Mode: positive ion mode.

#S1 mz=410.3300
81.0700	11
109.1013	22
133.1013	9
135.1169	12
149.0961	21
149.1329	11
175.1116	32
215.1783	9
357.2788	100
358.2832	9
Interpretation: By mass alone: 149.1329 C11H17+, 149.0961 C10H13O+, 135.1169 C10H15+, 133.1013 C10H13+, 109.1013 C8H13+, 81.0700 C6H9+. No formula scored well. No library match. Observed at 343 s.

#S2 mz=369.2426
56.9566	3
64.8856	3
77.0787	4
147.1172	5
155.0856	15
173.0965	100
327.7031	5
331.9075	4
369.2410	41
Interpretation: Tentative composition C24H33O3+. Observed at 357 s.
Candidates for C24H32O3 [M+H]+, with the chance of each: COC(=O)CC1C(C)(C)CCCC1(C)C1=C(C)C(c2ccccc2)CC1=O (9%) | (2-hydroxy-2-phenylethyl) 2,4,6-tri(propan-2-yl)benzoate, CC(C)c1cc(C(C)C)c(C(=O)OCC(O)c2ccccc2)c(C(C)C)c1 (4%) | CCC1CC2C3CCC4=CC(=O)C=CC4(C)C3=CCC2(C)C1(C)C(=O)CO (4%) | CCC(C)C=CC=CC(=O)OC1C=CC2=CC(=O)C(=C(C)C)CC2(C)C1C (4%) | none of these (79%)
Annotated peaks: 147.1172 C11H15+ | 155.0856 C12H11+ | 173.0965 C12H13O+ | 369.2410 C24H33O3+ (precursor)

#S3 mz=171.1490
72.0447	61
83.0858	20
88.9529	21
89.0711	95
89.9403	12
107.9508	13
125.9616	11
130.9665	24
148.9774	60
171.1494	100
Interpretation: Tentatively 3-Cyclohexyl-1,1-dimethylurea, CN(C)C(=O)NC1CCCCC1 (C9H18N2O, [M+H]+). Observed at 365 s.
Candidates for C9H18N2O [M+H]+, with the chance of each: 3-Cyclohexyl-1,1-dimethylurea, CN(C)C(=O)NC1CCCCC1 (59%) | none of these (41%)
Annotated peaks: 72.0447 C3H6NO+ (loss of C6H13N) | 83.0858 C6H11+ (loss of C3H8N2O) | 89.0711 C3H9N2O+ (loss of C6H10) | 171.1494 C9H19N2O+ (precursor)

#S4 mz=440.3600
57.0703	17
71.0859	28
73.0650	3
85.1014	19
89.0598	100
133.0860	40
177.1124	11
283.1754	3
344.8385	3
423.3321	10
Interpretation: Tentatively CCCCCCCCCCOCCOCCOCCOCCOCCOCCO or a related isomer (C22H46O7, [M+NH4]+). Observed at 377 s.
Candidates for C22H46O7 [M+NH4]+, with the chance of each: CCCCCCCCCCOCCOCCOCCOCCOCCOCCO (63%) | CC(C)CCCCCCCOCCOCCOCCOCCOCCOCCO (6%) | none of these (31%)
Annotated peaks: 57.0703 C4H9+ | 71.0859 C5H11+ | 85.1014 C6H13+ | 89.0598 C4H9O2+ | 133.0860 C6H13O3+ | 177.1124 C8H17O4+ | 423.3321 C22H47O7+ (loss of NH3)

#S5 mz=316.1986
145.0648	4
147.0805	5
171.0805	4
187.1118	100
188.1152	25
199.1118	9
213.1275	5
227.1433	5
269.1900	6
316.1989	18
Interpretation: Tentatively CC(C)c1ccc2c(c1)C(=O)CC1C(C)(C(=O)O)CCCC21C or a related isomer (C20H26O3, [M+H]+). The selected precursor is its M+1 isotope peak. Observed at 363 s.

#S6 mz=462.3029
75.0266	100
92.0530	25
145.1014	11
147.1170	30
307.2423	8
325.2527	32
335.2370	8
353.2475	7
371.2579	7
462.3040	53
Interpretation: C27H44NO3S+; most likely C27H43NO3S as [M+H]+. No structure assigned. Class: Steroids and steroid derivatives. Observed at 343 s.
Annotated peaks: 75.0266 C3H7S+ | 92.0530 C3H10NS+ | 145.1014 C11H13+ | 147.1170 C11H15+ | 307.2423 C23H31+ | 325.2527 C23H33O+ | 335.2370 C24H31O+ | 353.2475 C24H33O2+ | 371.2579 C24H35O3+ (loss of C3H9NS) | 462.3040 C27H44NO3S+ (precursor)

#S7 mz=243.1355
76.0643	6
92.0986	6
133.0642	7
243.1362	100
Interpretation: Tentative composition C14H20NaO2+. Observed at 367 s.

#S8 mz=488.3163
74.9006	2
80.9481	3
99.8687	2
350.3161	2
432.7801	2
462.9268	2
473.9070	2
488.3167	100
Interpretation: Tentative composition C27H47NNaO3S+. This ion alone may not settle the call. Observed at 357 s.

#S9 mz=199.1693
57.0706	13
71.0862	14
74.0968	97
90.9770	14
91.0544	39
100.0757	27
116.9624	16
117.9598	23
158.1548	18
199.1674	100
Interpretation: By mass alone: 158.1548 C9H20NO+, 71.0862 C5H11+, 57.0706 C4H9+. No formula scored well. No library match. Observed at 358 s.

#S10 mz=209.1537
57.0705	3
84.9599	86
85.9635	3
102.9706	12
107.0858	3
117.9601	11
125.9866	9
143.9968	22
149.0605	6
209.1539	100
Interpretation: Ion formula C13H21O2+; adduct and structure open. This scan alone may not settle the call. Much of the strong signal is not assigned to this ion. Observed at 374 s.

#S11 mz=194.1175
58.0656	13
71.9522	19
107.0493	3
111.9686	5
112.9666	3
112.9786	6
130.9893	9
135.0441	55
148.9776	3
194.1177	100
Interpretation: C11H16NO2+; most likely C11H16NO2 as [M]+. No structure assigned. Observed at 350 s.
Candidates for C11H16NO2 [M]+, with the chance of each: (4-carboxyphenyl)methyl-trimethylazanium, C[N+](C)(C)Cc1ccc(C(=O)O)cc1 (48%) | (3-carboxyphenyl)methyl-trimethylazanium, C[N+](C)(C)Cc1cccc(C(=O)O)c1 (3%) | none of these (49%)
Annotated peaks: 58.0656 C3H8N+ | 107.0493 C7H7O+ (loss of C4H9NO) | 135.0441 C8H7O2+ (loss of C3H9N) | 194.1177 C11H16NO2+ (precursor)

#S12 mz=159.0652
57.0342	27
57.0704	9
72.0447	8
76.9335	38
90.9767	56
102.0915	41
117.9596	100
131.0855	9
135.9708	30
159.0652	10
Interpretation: Reads as inorganic or metal-containing ion. This scan alone may not settle the call. Observed at 337 s.

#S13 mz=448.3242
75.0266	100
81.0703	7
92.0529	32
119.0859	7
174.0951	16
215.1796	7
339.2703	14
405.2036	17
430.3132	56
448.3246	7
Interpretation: Tentative composition C27H46NO2S+. Observed at 335 s.
Annotated peaks: 75.0266 C3H7S+ | 81.0703 C6H9+ | 92.0529 C3H10NS+ | 119.0859 C9H11+ | 174.0951 C8H16NOS+ | 215.1796 C16H23+ | 430.3132 C27H44NOS+ (loss of H2O) | 448.3246 C27H46NO2S+ (precursor)

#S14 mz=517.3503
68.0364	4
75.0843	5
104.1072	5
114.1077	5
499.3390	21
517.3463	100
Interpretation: Precursor loses H2O to 499.3390. By mass alone: 104.1072 C5H14NO+. Commonly read as 104.1072 (choline), though other structures fit. Tentative formulas, best first: C26H49N2O8+ 0.12. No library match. Observed at 350 s.

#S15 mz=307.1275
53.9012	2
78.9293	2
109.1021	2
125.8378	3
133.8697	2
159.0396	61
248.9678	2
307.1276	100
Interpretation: Tentative formulas, best first: C15H19N2O5+ 0.12. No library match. Observed at 352 s.

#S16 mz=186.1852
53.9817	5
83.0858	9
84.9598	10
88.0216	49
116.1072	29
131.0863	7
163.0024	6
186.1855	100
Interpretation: Ion formula C11H24NO+; adduct and structure open. This scan alone may not settle the call. Observed at 342 s.

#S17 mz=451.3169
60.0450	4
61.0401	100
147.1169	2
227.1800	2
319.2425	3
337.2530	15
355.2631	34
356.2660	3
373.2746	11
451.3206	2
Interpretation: C25H43N2O5+; most likely C25H42N2O5 as [M+H]+. No structure assigned. This scan alone may not settle the call. Observed at 347 s.
Candidates for C25H42N2O5 [M+H]+, with the chance of each: CC(CCC(=O)O)C1CCC2C3C(O)CC4CC(NC(N)=O)CCC4(C)C3CC(O)C12C (in silico) (12%) | none of these (88%)
Annotated peaks: 337.2530 C24H33O+ | 355.2631 C24H35O2+ (loss of CH8N2O3) | 373.2746 C24H37O3+ (loss of CH6N2O2) | 451.3206 C25H43N2O5+ (precursor)

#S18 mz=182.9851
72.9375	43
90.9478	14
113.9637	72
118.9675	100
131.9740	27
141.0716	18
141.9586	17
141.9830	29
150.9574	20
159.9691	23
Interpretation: Reads as inorganic or metal-containing ion. Observed at 334 s.

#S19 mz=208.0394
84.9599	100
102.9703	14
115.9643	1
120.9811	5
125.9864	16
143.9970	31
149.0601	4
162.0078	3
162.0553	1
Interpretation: Reads as calcium adduct ion (CaC7H10N3O2+). Observed at 339 s.

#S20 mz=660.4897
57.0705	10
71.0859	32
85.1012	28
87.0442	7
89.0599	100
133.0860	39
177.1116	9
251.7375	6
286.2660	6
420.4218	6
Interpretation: Tentatively CCCCCCCCCCOCCOCCOCCOCCOCCOCCOCCOCCOCCOCCOCCO or a related isomer (C32H66O12, [M+NH4]+). Class: Organooxygen compounds. Observed at 375 s.
Candidates for C32H66O12 [M+NH4]+, with the chance of each: CCCCCCCCCCOCCOCCOCCOCCOCCOCCOCCOCCOCCOCCOCCO (60%) | none of these (40%)
Annotated peaks: 57.0705 C4H9+ | 71.0859 C5H11+ | 85.1012 C6H13+ | 87.0442 C4H7O2+ | 89.0599 C4H9O2+ | 133.0860 C6H13O3+ | 177.1116 C8H17O4+

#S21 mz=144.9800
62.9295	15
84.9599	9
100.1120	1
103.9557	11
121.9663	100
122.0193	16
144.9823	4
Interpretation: Reads as inorganic or metal-containing ion. Observed at 339 s.

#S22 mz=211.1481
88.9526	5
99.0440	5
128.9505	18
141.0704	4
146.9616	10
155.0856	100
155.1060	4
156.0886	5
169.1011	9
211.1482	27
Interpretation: Ion formula C16H19+; adduct and structure open. This scan alone may not settle the call. Observed at 354 s.
Annotated peaks: 155.0856 C12H11+ (loss of C4H8) | 169.1011 C13H13+ (loss of C3H6) | 211.1482 C16H19+ (precursor)

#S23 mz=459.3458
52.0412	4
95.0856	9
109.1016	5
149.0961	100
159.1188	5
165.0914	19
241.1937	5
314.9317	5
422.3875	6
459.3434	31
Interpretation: By mass alone: 149.0961 C10H13O+, 109.1016 C8H13+, 95.0856 C7H11+. Tentative formulas, best first: C29H47O4+ 0.43. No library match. Observed at 335 s.

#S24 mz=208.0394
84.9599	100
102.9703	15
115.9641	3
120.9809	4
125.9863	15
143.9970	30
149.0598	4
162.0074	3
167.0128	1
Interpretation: Reads as calcium adduct ion (CaC7H10N3O2+). Observed at 372 s.

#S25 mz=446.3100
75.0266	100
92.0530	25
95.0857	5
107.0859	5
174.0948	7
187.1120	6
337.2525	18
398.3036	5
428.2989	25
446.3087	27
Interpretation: Tentative composition C27H44NO2S+. Observed at 349 s.
Candidates for C27H45NO3S [M+H-H2O]+, with the chance of each: CSCCNC(=O)CCC(C)C1CCC2C3C(=O)CC4CC(O)CCC4(C)C3CCC12C (in silico) (14%) | none of these (86%)
Annotated peaks: 75.0266 C3H7S+ | 92.0530 C3H10NS+ | 95.0857 C7H11+ | 107.0859 C8H11+ | 174.0948 C8H16NOS+ | 187.1120 C13H15O+ | 337.2525 C24H33O+ | 428.2989 C27H42NOS+ (loss of H2O) | 446.3087 C27H44NO2S+ (precursor)

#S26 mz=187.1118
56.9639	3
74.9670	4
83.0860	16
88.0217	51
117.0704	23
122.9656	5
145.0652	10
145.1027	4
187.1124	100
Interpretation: Tentative composition C13H15O+. This scan alone may not settle the call. Observed at 363 s.

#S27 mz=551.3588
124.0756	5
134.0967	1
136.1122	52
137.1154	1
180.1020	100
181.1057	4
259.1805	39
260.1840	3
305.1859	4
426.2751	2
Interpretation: By mass alone: 136.1122 C9H14N+. Tentative formulas, best first: C32H47N4O4+ 0.10. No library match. Observed at 348 s.

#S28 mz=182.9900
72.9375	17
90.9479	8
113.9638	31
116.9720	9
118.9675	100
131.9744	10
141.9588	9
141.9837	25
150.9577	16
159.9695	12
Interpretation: Reads as inorganic or metal-containing ion. Observed at 364 s.

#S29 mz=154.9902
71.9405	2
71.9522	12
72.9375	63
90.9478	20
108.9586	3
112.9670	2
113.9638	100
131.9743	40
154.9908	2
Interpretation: Reads as inorganic or metal-containing ion. Observed at 366 s.

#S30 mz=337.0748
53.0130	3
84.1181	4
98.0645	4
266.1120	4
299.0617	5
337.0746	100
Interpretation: Reads as siloxane background ion. This scan alone may not settle the call. Observed at 353 s.

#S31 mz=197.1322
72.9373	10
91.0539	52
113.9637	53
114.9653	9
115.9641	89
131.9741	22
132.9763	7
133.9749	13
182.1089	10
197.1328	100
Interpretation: Tentative composition C15H17+. This scan alone may not settle the call. Much of the strong signal is not assigned to this ion. Observed at 355 s.

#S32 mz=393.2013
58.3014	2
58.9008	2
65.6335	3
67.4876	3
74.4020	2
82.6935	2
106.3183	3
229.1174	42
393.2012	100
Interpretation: Tentative composition C20H29N2O6+. This scan alone may not settle the call. Observed at 369 s.

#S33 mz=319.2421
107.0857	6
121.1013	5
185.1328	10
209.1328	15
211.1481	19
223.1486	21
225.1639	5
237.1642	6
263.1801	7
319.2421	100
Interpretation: Tentative composition C24H31+. Observed at 347 s.
Annotated peaks: 107.0857 C8H11+ | 121.1013 C9H13+ | 185.1328 C14H17+ | 209.1328 C16H17+ | 211.1481 C16H19+ | 223.1486 C17H19+ (loss of C7H12) | 225.1639 C17H21+ (loss of C7H10) | 237.1642 C18H21+ (loss of C6H10) | 263.1801 C20H23+ (loss of C4H8) | 319.2421 C24H31+ (precursor)

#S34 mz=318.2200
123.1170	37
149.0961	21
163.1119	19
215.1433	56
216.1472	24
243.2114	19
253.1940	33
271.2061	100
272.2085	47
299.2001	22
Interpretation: By mass alone: 123.1170 C9H15+. No formula scored well. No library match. Observed at 366 s.

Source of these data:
Sample origin: Rattus norvegicus
MS platform: Q Exactive
Preparation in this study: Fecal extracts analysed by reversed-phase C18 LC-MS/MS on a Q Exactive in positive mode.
Run details: material: feces; setting: chronic disruption of rhythms; treatment: prebiotic diet
Data set: ONR Primary - Rat - fecal
MassIVE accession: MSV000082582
